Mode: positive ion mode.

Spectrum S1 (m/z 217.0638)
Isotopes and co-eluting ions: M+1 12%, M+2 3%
72.081, 100 <C4H10N+>
114.033, 27
55.054, 11 <C4H7+>
81.056, 11
87.023, 11
129.096, 11
43.022, 5
46.067, 5
58.991, 5
68.047, 5
72.042, 5
83.050, 5 <C5H7O+>
100.034, 5
111.047, 5
118.081, 5
118.087, 5 <C5H12NO2+ loss of C3HNOS>
130.114, 5
144.075, 5
Best ion formula, uncertain: C8H13N2O3S+. Another ion of the same compound would help confirm this. Estimated probability 0.80. Retention 4.0 min.

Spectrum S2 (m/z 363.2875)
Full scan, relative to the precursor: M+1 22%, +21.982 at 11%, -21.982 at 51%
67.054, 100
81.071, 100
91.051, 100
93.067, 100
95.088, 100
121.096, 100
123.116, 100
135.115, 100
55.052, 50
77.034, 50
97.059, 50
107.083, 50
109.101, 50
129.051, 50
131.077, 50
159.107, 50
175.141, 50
Best ion formula, uncertain: C23H39O3+. Much of the strong signal is not assigned to this ion. Retention 4.0 min.

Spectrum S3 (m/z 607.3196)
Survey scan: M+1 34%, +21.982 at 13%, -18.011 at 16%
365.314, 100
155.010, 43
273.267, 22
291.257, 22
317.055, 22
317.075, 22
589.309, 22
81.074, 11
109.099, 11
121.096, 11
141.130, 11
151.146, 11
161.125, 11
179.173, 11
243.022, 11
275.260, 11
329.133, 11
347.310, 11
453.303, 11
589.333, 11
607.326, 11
Precursor loses H2O to 589.309. Small ions: 121.096 C4H13N2O2+. Retention 4.0 min.

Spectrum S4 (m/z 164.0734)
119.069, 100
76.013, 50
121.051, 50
Best ion formula, uncertain: C6H14NO2S+. Much of the strong signal is not assigned to this ion. Retention 4.0 min.

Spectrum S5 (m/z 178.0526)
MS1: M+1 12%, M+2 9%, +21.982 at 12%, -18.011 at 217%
114.033, 100
58.999, 39
56.050, 35 <C3H6N+>
88.022, 34 <C3H6NS+ loss of C3H6O3>
74.059, 17 <C3H8NO+>
81.057, 16
89.005, 13 <C3H5OS+ loss of C3H7NO2>
44.049, 10 <C2H6N+>
68.049, 10 <C4H6N+>
80.049, 10 <C5H6N+ loss of CH6O3S>
86.008, 10
87.027, 10 <C4H7S+ loss of C2H5NO3>
99.010, 10
43.019, 6 <C2H3O+>
57.032, 6
57.989, 6
73.009, 6
86.988, 6
105.001, 6 <C3H5O2S+ loss of C3H7NO>
115.024, 6
42.029, 3
43.013, 3
44.054, 3
44.977, 3
53.041, 3
60.987, 3
60.992, 3
61.016, 3
Likely formula C6H11NO3S ([M+H]+, ion C6H12NO3S+). Class: Carboxylic acids and derivatives. Estimated probability 0.95. Retention 4.0 min.
Chance of each structure for C6H11NO3S [M+H]+: 2-(2-oxopropylamino)-3-sulfanylpropanoic acid, CC(=O)CNC(CS)C(=O)O (10%) | CC(O)C1NC(C(=O)O)CS1 (in silico) (7%) | 5-methyl-1-oxido-1,4-thiazinan-1-ium-3-carboxylic acid, CC1C[S+]([O-])CC(C(=O)O)N1 (5%) | none of these (78%)

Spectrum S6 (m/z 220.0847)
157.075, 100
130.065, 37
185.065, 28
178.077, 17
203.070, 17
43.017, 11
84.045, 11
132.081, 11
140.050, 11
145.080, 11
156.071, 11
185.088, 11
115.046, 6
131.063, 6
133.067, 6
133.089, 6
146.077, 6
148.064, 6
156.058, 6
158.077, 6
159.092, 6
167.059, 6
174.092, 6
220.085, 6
Small ions: 130.065 C9H8N+, 84.045 C4H6NO+, 43.017 C2H3O+. Possible markers: 130.065 (indole methylene). The spectrum may be mixed. Retention 4.0 min.

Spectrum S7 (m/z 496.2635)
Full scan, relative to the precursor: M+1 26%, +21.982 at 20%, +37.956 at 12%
311.245, 100
88.037, 57
106.050, 38 <C3H8NO3+>
155.003, 38
237.226, 38
88.043, 19
95.081, 19
133.081, 19
155.010, 19 <C3H8O5P+>
324.264, 19 <C16H39NO3P+>
391.205, 19 <C15H36O9P+>
496.260, 19 <C22H43NO9P+ precursor>
Tentatively the lipid LPS 16:1 (C22H42NO9P, [M+H]+). A better scan would help confirm this. Estimated probability 0.66. Retention 4.0 min.

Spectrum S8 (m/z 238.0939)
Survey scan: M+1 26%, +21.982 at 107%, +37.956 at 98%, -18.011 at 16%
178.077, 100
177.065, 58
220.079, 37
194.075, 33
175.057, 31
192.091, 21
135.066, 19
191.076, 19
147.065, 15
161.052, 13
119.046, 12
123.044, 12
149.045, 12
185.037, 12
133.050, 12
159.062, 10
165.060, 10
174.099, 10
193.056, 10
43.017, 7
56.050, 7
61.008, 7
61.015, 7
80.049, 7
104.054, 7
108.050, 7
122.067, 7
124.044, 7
Small ions: 80.049 C5H6N+, 56.050 C3H6N+, 43.017 C2H3O+. Retention 4.0 min.

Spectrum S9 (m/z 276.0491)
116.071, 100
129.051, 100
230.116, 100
Best ion formula, uncertain: C9H11KN5O3+. Another ion of the same compound would help confirm this. Much of the strong signal is not assigned to this ion. Retention 4.0 min.

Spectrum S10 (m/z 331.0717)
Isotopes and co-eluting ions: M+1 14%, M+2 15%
98.978, 100
152.073, 100 <C5H14NO2S+>
Likely formula C11H20N2O5S ([M+K]+, ion C11H20KN2O5S+). Class: Carboxylic acids and derivatives. Another ion of the same compound would help confirm this. Estimated probability 0.86. Retention 4.0 min.

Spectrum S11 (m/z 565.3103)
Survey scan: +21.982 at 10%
341.302, 100 <C21H41O3+>
341.320, 37 <C25H41+>
155.014, 17
95.078, 6
225.009, 6
267.273, 6
340.288, 6
Tentatively the lipid LPI 18:0 (C27H53O12P, [M+H-2H2O]+). Estimated probability 0.54. Retention 4.0 min.

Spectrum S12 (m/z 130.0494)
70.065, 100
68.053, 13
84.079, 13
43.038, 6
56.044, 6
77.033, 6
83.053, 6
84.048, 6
[M+H]+ of C5H7NO3; best candidate, uncertain: Pyroglutamic acid, O=C1CCC(C(=O)O)N1. Estimated probability 0.57. Retention 4.0 min.
Chance of each structure for C5H7NO3 [M+H]+: Pyroglutamic acid, O=C1CCC(C(=O)O)N1 (57%) | 4-Oxoproline, O=C1CNC(C(=O)O)C1 (4%) | none of these (39%)

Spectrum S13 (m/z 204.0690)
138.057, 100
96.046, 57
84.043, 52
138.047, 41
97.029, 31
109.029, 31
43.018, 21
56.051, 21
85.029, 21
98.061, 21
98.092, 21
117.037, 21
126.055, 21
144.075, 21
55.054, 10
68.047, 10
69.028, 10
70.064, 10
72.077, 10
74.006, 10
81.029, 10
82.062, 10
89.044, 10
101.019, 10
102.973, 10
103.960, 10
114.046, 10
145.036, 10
The ion is C8H14NO3S+. Another ion of the same compound would help confirm this. Retention 4.0 min.

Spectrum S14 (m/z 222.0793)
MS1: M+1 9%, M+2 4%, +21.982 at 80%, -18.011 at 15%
91.023, 100
117.036, 44 <C5H9OS+>
84.045, 32 <C4H6NO+>
163.044, 23
73.010, 19 <C3H5S+>
99.026, 18 <C5H7S+>
98.975, 16 <H3O4S+>
62.990, 11 <CH3OS+>
101.056, 10
88.038, 9 <C3H6NO2+>
55.055, 9 <C4H7+>
130.051, 9 <C5H8NO3+ loss of C3H8OS>
43.020, 9
89.042, 9 <C4H9S+>
56.050, 7 <C3H6N+>
59.047, 6
44.978, 3
57.032, 3
61.008, 3
145.036, 3
73.029, 3
41.042, 3
42.032, 3
58.993, 3
60.045, 3
65.038, 3
74.004, 3
86.990, 3
The ion is C8H16NO4S+. Class: Carboxylic acids and derivatives. Estimated probability 0.96. Retention 4.0 min.

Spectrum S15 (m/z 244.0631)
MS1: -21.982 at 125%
85.029, 100 <C4H5O2+>
112.052, 7
83.053, 6
101.059, 5 <C5H9O2+>
60.081, 4 <C3H10N+>
57.032, 3
55.052, 2
55.059, 2
57.038, 2
[M+Na]+ of C8H15NO4S; best candidate, uncertain: N-Acetyl-S- (3-hydroxypropyl)-cysteine, CC(=O)NC(CSCCCO)C(=O)O. Class: Carboxylic acids and derivatives. Another ion of the same compound would help confirm this. Estimated probability 0.67. Retention 4.0 min.

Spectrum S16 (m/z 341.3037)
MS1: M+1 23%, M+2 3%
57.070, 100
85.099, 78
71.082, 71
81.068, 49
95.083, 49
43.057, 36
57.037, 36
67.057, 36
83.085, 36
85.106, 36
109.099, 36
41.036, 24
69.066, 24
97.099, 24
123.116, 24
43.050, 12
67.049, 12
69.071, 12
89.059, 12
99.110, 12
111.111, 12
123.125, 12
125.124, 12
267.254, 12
The ion is C21H41O3+. A better scan would help confirm this. Much of the strong signal is not assigned to this ion. Retention 4.0 min.

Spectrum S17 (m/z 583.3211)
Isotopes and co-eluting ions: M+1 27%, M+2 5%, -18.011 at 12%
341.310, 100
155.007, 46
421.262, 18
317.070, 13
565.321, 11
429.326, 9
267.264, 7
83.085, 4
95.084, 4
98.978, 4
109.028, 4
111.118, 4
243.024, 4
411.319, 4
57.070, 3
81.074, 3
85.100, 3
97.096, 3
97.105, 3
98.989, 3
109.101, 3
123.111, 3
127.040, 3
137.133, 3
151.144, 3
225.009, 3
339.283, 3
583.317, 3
Best ion formula, uncertain: C27H52O11P+. Another ion of the same compound would help confirm this. Retention 4.0 min.

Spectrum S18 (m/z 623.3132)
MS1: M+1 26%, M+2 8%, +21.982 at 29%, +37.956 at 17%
623.319, 100 <C27H53NaO12P+ precursor>
443.265, 26
265.010, 9
605.320, 7
283.019, 7
363.278, 6
341.287, 4
461.270, 4
621.384, 4
155.003, 3
176.998, 3
203.052, 3 <C6H12NaO6+>
363.313, 3
381.293, 3
441.232, 3
605.292, 3
621.314, 3
135.115, 1
184.074, 1
265.026, 1
282.988, 1
357.035, 1
357.056, 1
361.269, 1 <C21H38NaO3+>
461.300, 1
605.333, 1
605.347, 1
621.261, 1
Tentatively the lipid LPI 18:0 (C27H53O12P, [M+Na]+). A better scan would help confirm this. Estimated probability 0.69. Retention 4.0 min.

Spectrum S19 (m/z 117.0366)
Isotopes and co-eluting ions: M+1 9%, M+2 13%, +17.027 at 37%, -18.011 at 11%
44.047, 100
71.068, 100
Best ion formula, uncertain: C5H9OS+. May be an in-source fragment. Much of the strong signal is not assigned to this ion. Retention 4.0 min.

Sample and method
Organism or sample type: Homo sapiens
Mass spectrometer: ABI Sciex 6600 TripleTOF
Material: Cultured cells
Strain: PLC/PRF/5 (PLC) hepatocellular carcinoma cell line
Genotype: wild type
Sample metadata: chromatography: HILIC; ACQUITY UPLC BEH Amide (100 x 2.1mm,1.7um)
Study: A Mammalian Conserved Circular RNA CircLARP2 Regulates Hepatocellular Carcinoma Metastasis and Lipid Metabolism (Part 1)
